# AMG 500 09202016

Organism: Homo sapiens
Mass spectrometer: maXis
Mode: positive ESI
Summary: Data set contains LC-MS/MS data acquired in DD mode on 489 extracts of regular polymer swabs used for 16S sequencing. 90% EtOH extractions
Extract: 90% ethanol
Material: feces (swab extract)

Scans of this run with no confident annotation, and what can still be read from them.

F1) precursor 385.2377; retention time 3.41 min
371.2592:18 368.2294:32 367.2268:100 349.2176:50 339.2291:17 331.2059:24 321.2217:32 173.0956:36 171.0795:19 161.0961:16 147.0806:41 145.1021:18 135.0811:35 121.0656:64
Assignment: Precursor loses 2 H2O to 349.2176, 3 H2O to 331.2059, CH2O2 + H2O to 321.2217. Fragment formulas: 349.2176 C24H29O2+, 331.2059 C24H27O+, 321.2217 C23H29O+, 147.0806 C10H11O+, 135.0811 C9H11O+, 121.0656 C8H9O+. Ion C24H33O4+, likely [M+H]+ of C24H32O4; structure open. Estimated probability 0.93.
Ranked candidates for C24H32O4 [M+H]+: CC(CCC(=O)O)C1CCC2C3CCC4=CC(=O)C=CC4(C)C3CC(=O)C12C, p=0.29 | CC12C=CC(=O)C=C1CCC1C2CCC2(C)C1C1CCC1C2(O)CCC(=O)O, p=0.07 | not listed, p=0.64

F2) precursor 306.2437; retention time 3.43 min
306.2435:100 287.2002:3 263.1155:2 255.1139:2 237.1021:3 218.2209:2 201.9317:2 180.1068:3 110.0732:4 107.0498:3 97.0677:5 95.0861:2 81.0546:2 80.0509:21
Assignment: Tentative composition C19H32NO2+. Estimated probability 0.84.

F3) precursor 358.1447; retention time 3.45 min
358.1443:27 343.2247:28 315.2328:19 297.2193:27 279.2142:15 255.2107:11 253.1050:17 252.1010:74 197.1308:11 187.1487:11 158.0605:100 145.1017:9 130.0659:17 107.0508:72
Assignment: Low-mass fragments fit 145.1017 C11H13+, 130.0659 C9H8N+. Commonly read as 130.0659 (indole methylene), though other structures fit.

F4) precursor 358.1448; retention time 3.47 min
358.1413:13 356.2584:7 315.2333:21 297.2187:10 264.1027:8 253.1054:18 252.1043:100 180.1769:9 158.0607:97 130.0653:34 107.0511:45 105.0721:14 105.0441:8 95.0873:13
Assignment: Ion C23H20NO3+, likely [M+H]+ of C23H19NO3; structure open. A better scan would help confirm this. Estimated probability 0.79.

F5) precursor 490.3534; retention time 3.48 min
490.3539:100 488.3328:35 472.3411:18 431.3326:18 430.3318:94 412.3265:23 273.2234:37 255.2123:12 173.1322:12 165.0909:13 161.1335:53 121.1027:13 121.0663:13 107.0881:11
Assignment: Precursor loses C2H4O2 to 430.3318. Tentative composition C29H48NO5+. Class: Steroids and steroid derivatives. Estimated probability 0.87.
Ranked candidates for C29H47NO5 [M+H]+: CC(=O)OC1CC2C3CCC4C(=O)C(O)CCC4(C)C3CCC2(C)C1C(C)C1NCC(C)CC1O, p=0.14 | not listed, p=0.86

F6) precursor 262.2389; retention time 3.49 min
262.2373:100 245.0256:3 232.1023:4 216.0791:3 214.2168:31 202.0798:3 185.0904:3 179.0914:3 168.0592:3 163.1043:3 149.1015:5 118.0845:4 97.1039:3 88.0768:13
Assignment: Low-mass fragments fit 88.0768 C4H10NO+. Tentative formulas, best first: C14H32NO3+, score 0.11.

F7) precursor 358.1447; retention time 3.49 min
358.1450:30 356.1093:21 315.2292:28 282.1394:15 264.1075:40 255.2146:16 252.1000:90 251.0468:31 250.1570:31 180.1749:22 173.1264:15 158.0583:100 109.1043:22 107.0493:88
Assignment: The ion is C23H20NO3+. A better scan would help confirm this. Some main peaks are unassigned, so the spectrum may be mixed.

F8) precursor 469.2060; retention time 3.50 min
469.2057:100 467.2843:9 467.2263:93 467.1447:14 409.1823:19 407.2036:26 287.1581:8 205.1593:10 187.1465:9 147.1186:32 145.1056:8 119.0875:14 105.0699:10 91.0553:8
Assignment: Tentative composition C21H34NaO10+. Another ion of the same compound would help confirm this.

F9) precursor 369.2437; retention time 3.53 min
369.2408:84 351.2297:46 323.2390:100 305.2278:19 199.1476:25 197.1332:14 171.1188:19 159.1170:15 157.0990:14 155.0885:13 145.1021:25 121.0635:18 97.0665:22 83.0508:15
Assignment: Precursor loses CH2O2 to 323.2390, CH2O2 + H2O to 305.2278. Low-mass fragments fit 171.1188 C13H15+, 159.1170 C12H15+, 145.1021 C11H13+.

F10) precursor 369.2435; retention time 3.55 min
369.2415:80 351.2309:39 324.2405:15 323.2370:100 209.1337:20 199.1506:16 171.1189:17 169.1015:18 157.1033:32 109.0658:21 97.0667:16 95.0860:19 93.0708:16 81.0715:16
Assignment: Low-mass fragments fit 169.1015 C13H13+, 109.0658 C7H9O+, 95.0860 C7H11+.

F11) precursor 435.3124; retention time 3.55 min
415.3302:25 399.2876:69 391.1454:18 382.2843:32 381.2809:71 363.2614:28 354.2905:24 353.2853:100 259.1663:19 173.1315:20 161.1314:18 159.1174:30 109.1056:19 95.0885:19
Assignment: Precursor loses 3 H2O to 381.2809. Main product ions: 381.2809 C26H37O2+, 353.2853 C25H37O+, 159.1174 C12H15+. Tentative composition C26H43O5+.

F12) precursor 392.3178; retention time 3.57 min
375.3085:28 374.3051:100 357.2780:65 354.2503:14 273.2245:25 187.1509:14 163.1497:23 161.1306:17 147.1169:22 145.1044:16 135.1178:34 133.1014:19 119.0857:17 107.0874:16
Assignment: Tentative composition C24H42NO3+.

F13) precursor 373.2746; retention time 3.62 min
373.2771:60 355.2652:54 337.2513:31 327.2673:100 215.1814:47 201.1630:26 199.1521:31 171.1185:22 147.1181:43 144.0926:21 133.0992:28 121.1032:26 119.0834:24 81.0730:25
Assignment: Precursor loses H2O to 355.2652. The ion is C24H37O3+.

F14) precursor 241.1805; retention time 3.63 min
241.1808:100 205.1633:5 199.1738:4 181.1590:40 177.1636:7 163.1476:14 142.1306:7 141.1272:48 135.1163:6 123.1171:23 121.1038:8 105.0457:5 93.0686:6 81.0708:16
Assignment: Precursor loses C2H4O2 to 181.1590. The ion is C14H25O3+. A better scan would help confirm this.

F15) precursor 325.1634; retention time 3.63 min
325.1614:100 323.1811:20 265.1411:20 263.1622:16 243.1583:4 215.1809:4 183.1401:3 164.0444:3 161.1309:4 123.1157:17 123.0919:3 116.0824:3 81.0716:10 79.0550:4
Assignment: Low-mass fragments fit 123.0919 C7H11N2+, 116.0824 C4H10N3O+, 79.0550 C6H7+.

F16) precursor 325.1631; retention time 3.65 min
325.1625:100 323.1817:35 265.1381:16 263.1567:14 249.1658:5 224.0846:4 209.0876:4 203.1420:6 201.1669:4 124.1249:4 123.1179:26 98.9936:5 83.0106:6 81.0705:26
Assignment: Tentative composition C15H26NaO6+. A better scan would help confirm this.

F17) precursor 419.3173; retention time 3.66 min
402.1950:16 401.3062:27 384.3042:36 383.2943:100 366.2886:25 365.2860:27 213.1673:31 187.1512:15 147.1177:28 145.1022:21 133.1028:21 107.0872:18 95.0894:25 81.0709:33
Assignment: Precursor loses 3 H2O to 365.2860. The ion is C26H43O4+.

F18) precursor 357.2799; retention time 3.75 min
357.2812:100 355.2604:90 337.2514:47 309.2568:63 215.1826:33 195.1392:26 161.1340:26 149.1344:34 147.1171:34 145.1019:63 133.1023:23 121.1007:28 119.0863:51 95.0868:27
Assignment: The ion is C24H37O2+.

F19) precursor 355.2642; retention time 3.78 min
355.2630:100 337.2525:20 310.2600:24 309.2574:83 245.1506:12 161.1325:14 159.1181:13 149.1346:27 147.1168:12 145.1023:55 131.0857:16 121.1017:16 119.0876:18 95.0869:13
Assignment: Tentatively 12-Ketolithocholic acid, CC(CCC(=O)O)C1CCC2C3CCC4CC(O)CCC4(C)C3CC(=O)C12C (C24H38O4, [M+H-2H2O]+).

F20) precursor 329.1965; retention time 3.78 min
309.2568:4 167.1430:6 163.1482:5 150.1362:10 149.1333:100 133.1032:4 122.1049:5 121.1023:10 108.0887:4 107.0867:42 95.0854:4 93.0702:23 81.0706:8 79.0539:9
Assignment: Precursor loses C6H12O6 to 149.1333. Fragment formulas: 149.1333 C11H17+, 121.1023 C9H13+, 107.0867 C8H11+, 93.0702 C7H9+. Ion C17H29O6+, likely [M+H]+ of C17H28O6; structure open. Estimated probability 0.86.

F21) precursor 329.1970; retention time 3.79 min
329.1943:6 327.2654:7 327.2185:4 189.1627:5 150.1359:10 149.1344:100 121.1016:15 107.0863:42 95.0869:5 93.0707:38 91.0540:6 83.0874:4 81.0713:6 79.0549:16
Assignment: Precursor loses C6H12O6 to 149.1344. Ion C17H29O6+, likely [M+H]+ of C17H28O6; structure open. A better scan would help confirm this. Estimated probability 0.88.

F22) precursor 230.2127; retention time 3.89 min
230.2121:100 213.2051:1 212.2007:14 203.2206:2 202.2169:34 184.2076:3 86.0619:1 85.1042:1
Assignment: Ion C13H28NO2+, likely [M+H]+ of C13H27NO2; structure open. A better scan would help confirm this. Estimated probability 0.77.

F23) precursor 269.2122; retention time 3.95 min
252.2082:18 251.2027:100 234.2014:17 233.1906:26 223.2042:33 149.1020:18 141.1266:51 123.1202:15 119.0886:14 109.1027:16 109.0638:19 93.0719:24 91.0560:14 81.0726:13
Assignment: Precursor loses H2O to 251.2027. The ion is C16H29O3+.

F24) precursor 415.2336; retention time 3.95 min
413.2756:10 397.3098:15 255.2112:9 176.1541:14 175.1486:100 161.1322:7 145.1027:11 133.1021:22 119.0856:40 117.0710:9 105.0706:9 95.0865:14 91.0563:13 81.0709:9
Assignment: Ion C21H35O8+, likely [M+H]+ of C21H34O8; structure open. Estimated probability 0.86.
Ranked candidates for C21H34O8 [M+H]+: CC(=O)OC(C)C=CC1=C(C)CC(OC2OC(CO)C(O)C(O)C2O)CC1(C)C (in silico), p=0.11 | not listed, p=0.89

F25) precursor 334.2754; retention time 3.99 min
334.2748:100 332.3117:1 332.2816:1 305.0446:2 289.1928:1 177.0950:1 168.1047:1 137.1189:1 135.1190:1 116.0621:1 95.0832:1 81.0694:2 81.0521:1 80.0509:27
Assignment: Fragment formulas: 81.0694 C6H9+, 80.0509 C5H6N+. Tentative composition C21H36NO2+. Estimated probability 0.57.

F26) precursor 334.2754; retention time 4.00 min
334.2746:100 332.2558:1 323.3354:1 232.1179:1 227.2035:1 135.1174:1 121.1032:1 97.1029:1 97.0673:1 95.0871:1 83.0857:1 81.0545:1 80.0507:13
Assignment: The ion is C21H36NO2+. A better scan would help confirm this. Estimated probability 0.92.

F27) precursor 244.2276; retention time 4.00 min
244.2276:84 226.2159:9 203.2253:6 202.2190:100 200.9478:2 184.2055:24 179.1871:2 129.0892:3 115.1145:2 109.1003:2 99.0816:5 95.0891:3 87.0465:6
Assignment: The ion is C14H30NO2+. A better scan would help confirm this.

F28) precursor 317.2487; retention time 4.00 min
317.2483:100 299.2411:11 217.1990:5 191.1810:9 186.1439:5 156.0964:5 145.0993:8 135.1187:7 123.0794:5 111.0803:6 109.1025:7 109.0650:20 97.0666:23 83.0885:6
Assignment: The ion is C21H33O2+.

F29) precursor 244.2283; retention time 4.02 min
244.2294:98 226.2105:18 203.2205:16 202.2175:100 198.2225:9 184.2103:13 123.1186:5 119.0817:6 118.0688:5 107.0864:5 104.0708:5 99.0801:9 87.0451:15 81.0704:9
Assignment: Precursor loses C2H2O to 202.2175. Main product ions: 202.2175 C12H28NO+, 198.2225 C13H28N+, 87.0451 C4H7O2+. Tentative composition C14H30NO2+. Estimated probability 0.79.
Ranked candidates for C14H29NO2 [M+H]+: 10-(dimethylamino)decyl acetate, CC(=O)OCCCCCCCCCCN(C)C, p=0.04 | N-dodecyl-N-hydroxyacetamide, CCCCCCCCCCCCN(O)C(C)=O, p=0.03 | CCCCCN(CCCCC)CCOC(C)=O (in silico), p=0.03 | not listed, p=0.90
